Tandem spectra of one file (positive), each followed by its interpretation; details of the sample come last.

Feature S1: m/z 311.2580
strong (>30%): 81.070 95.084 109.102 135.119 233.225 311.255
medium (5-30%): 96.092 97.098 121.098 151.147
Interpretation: The ion is C19H35O3+. This scan alone may not settle the call. Retention 6.4 min.

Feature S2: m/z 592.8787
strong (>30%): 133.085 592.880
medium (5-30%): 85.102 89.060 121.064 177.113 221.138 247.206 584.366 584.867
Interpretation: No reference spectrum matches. No formula scored well. By mass alone: 89.060 C4H9O2+, 85.102 C6H13+. Possible markers: 89.060 (polyethylene glycol unit). Retention 6.2 min.

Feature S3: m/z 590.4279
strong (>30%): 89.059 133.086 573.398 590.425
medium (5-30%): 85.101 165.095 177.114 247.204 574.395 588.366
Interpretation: Fragments: 573.398 C31H57O9+, 247.204 C17H27O+. Best ion formula, uncertain: C31H60NO9+. Retention 6.3 min.

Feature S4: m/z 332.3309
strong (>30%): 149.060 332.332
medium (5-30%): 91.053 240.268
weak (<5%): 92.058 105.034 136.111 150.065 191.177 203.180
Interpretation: The ion is C23H42N+. This scan alone may not settle the call. Retention 6.3 min.

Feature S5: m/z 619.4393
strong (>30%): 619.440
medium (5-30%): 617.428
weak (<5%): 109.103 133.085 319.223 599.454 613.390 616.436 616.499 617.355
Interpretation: Best ion formula, uncertain: C31H64NaO10+. Another ion of the same compound would help confirm this. Retention 6.4 min.

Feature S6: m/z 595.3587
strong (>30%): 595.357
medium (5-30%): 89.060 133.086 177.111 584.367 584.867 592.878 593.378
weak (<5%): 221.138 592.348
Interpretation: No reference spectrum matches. No formula scored well. By mass alone: 133.086 C6H13O3+, 89.060 C4H9O2+. Possible markers: 133.086 (polyethylene glycol unit), 89.060 (polyethylene glycol unit). Retention 6.2 min.

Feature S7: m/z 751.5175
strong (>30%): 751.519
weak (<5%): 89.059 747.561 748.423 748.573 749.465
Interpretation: Best ion formula, uncertain: C37H76NaO13+. Another ion of the same compound would help confirm this. Retention 6.5 min.

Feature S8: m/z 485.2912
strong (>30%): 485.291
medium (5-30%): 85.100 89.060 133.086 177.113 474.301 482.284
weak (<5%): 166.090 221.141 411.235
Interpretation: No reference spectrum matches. No formula scored well. By mass alone: 133.086 C6H13O3+, 89.060 C4H9O2+, 85.100 C6H13+. Possible markers: 133.086 (polyethylene glycol unit), 89.060 (polyethylene glycol unit). Retention 6.2 min.

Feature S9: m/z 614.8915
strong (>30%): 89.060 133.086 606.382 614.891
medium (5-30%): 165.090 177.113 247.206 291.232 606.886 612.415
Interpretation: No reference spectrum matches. No formula scored well. By mass alone: 133.086 C6H13O3+, 89.060 C4H9O2+. Possible markers: 133.086 (polyethylene glycol unit), 89.060 (polyethylene glycol unit). Retention 6.2 min.

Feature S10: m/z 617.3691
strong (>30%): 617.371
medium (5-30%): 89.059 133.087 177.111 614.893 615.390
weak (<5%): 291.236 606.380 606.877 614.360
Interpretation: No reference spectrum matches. No formula scored well. By mass alone: 133.087 C6H13O3+, 89.059 C4H9O2+. Possible markers: 133.087 (polyethylene glycol unit), 89.059 (polyethylene glycol unit). Retention 6.2 min.

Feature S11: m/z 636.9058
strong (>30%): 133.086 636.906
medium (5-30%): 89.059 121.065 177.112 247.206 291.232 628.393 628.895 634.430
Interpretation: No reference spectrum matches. No formula scored well. By mass alone: 89.059 C4H9O2+. Possible markers: 89.059 (polyethylene glycol unit). Retention 6.2 min.

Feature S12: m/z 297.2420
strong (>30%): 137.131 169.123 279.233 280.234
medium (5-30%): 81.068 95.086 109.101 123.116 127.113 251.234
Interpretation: C18H33O3+; most likely C18H32O3 as [M+H]+. No structure assigned. This scan alone may not settle the call. Retention 6.2 min.

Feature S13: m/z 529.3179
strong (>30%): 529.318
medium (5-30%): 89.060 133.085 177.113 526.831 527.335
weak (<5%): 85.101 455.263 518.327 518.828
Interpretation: Best ion formula, uncertain: C31H45O7+. This scan alone may not settle the call. Retention 6.2 min.

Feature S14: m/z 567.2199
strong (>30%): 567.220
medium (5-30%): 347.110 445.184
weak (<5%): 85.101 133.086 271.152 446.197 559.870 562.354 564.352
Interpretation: Peaks explained: 271.152 C12H24NaO5+, 133.086 C6H13O3+, 85.101 C6H13+. Tentatively 10-Deacetylbaccatin III, CC(=O)OC12COC1CC(O)C1(C)C(=O)C(O)C3=C(C)C(O)CC(O)(C(OC(=O)c4ccccc4)C21)C3(C)C or a related isomer (C29H36O10, [M+Na]+). Retention 6.2 min.
Candidates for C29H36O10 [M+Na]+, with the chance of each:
10-Deacetylbaccatin III, CC(=O)OC12COC1CC(O)C1(C)C(=O)C(O)C3=C(C)C(O)CC(O)(C(OC(=O)c4ccccc4)C21)C3(C)C 0.49
C=C(C)C12OC3(C)OC1C1C(O)C(C)(O)C(O)C4(O)C(O)C(C)=CC4C1(O3)C(C)C2OC(=O)c1ccccc1 0.05
something else 0.46

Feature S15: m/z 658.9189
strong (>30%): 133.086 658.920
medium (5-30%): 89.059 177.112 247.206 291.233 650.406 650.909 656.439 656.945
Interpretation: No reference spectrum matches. No formula scored well. By mass alone: 89.059 C4H9O2+. Possible markers: 89.059 (polyethylene glycol unit). Retention 6.2 min.

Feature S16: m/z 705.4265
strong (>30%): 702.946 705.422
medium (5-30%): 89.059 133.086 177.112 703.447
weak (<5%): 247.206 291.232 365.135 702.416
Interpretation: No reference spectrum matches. No formula scored well. By mass alone: 133.086 C6H13O3+, 89.059 C4H9O2+. Possible markers: 133.086 (polyethylene glycol unit). Retention 6.1 min.

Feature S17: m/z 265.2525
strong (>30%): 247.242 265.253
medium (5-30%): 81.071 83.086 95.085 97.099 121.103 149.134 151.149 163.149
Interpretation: Peaks explained: 247.242 C18H31+, 151.149 C11H19+, 95.085 C7H11+. The ion is C18H33O+. Class: Fatty Acyls. Retention 6.4 min.

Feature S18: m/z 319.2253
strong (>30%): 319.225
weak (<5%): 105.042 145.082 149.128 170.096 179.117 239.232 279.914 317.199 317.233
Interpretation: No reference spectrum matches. No formula scored well. Retention 6.3 min.

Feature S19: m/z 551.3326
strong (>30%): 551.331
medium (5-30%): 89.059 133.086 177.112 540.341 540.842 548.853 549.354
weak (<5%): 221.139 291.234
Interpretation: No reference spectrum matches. No formula scored well. By mass alone: 89.059 C4H9O2+. Possible markers: 89.059 (polyethylene glycol unit). Retention 6.2 min.

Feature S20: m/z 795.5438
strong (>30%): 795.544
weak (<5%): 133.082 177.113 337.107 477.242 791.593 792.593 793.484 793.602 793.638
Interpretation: The ion is C39H80NaO14+. Another ion of the same compound would help confirm this. Retention 6.5 min.

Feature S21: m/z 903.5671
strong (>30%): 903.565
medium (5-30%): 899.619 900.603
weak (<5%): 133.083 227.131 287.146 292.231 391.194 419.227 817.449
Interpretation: Best ion formula, uncertain: C45H84NaO16+. Another ion of the same compound would help confirm this. Retention 6.2 min.

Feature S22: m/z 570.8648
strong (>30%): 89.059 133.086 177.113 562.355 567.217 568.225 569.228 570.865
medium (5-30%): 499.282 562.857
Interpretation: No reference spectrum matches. No formula scored well. By mass alone: 89.059 C4H9O2+. Possible markers: 89.059 (polyethylene glycol unit). Retention 6.2 min.

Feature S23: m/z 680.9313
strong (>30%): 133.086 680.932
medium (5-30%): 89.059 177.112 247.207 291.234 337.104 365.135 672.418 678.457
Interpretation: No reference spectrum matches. No formula scored well. By mass alone: 89.059 C4H9O2+. Possible markers: 89.059 (polyethylene glycol unit). Retention 6.2 min.

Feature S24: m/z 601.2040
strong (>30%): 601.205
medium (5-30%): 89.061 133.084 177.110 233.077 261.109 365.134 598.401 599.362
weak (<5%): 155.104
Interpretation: Best ion formula, uncertain: C32H34NaO10+. This scan alone may not settle the call. Retention 6.3 min.

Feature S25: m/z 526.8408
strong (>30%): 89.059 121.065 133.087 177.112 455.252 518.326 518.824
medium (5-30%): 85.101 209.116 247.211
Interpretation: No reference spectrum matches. No formula scored well. By mass alone: 89.059 C4H9O2+, 85.101 C6H13+. Possible markers: 89.059 (polyethylene glycol unit). Retention 6.2 min.

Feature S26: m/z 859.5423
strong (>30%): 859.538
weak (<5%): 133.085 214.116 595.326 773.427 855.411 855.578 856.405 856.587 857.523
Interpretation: Best ion formula, uncertain: C43H80NaO15+. This scan alone may not settle the call. Retention 6.3 min.

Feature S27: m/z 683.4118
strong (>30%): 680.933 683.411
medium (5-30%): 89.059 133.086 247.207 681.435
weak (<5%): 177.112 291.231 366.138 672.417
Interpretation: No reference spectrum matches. No formula scored well. By mass alone: 133.086 C6H13O3+, 89.059 C4H9O2+. Possible markers: 133.086 (polyethylene glycol unit), 89.059 (polyethylene glycol unit). Retention 6.2 min.

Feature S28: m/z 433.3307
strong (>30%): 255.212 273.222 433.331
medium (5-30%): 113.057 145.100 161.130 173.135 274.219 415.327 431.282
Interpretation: The ion is C27H45O4+. This scan alone may not settle the call. Retention 6.3 min.
Candidates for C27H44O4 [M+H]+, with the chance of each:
CC1COC(C2(O)OC3CC4C5CCC6CC(O)CCC6(C)C5CCC4(C)C3C2C)C1 0.16
Barbourgenin, CC1C2C(CC3C4CCC5CC(O)CCC5(C)C4CCC32C)OC12CCC(CO)CO2 0.07
CC1COC2(OC3CC4C5CCC6CC(O)CCC6(C)C5CCC4(C)C3C2C)C(O)C1 0.06
CC1COC2(OC3CC4C5CCC6CC(O)CCC6(C)C5CCC4(C)C3C2C)C1CO 0.03
something else 0.68

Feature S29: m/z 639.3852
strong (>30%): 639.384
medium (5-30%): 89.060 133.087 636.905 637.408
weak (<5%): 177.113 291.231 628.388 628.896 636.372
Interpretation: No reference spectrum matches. No formula scored well. By mass alone: 133.087 C6H13O3+, 89.060 C4H9O2+. Possible markers: 133.087 (polyethylene glycol unit), 89.060 (polyethylene glycol unit). Retention 6.2 min.

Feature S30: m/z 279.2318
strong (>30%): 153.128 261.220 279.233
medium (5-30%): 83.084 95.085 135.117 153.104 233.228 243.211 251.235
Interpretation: The ion is C18H31O2+. This scan alone may not settle the call. Retention 6.3 min.

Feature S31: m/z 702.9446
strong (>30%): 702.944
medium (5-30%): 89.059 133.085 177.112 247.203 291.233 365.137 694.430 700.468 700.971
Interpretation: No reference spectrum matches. No formula scored well. By mass alone: 89.059 C4H9O2+. Possible markers: 89.059 (polyethylene glycol unit). Retention 6.2 min.

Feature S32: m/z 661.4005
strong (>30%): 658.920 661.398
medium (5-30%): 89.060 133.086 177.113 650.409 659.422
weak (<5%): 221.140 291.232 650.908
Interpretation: Peaks explained: 291.232 C19H31O2+, 133.086 C6H13O3+, 89.060 C4H9O2+. Best ion formula, uncertain: C30H61O15+. Retention 6.2 min.

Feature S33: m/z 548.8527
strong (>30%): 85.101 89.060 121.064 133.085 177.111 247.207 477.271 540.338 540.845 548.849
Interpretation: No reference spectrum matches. No formula scored well. By mass alone: 89.060 C4H9O2+, 85.101 C6H13+. Possible markers: 89.060 (polyethylene glycol unit). Retention 6.2 min.

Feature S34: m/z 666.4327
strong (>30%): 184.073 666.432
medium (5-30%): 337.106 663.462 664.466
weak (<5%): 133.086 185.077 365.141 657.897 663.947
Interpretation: Likely the lipid PC 25:1;O2 (C33H64NO10P, [M+H]+). This scan alone may not settle the call. Retention 6.3 min.

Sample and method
Organism: Homo sapiens
Acquired on: maXis
Run details: material: feces
Data set: Danone fermentation study
